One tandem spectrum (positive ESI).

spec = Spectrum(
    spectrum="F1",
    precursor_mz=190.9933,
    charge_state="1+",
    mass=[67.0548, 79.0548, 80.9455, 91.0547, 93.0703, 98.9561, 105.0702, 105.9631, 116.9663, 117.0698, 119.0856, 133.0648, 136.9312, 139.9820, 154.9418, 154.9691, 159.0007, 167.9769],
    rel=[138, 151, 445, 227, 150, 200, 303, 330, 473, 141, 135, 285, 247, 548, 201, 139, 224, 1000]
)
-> Likely inorganic or metal-containing ion. A better scan would help confirm this. Confidence 0.78. RT = 1.9 min

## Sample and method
Organism or sample type: Mus musculus
MS platform: Q Exactive
Preparation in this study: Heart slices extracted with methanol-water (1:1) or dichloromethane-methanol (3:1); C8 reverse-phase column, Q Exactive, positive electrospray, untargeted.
Latitude and longitude as deposited: 35.19 N, 97.44 W
Extract: methanol-water (1:1)
Material: heart slices
Method: C8 column, positive mode, Q Exactive
Study: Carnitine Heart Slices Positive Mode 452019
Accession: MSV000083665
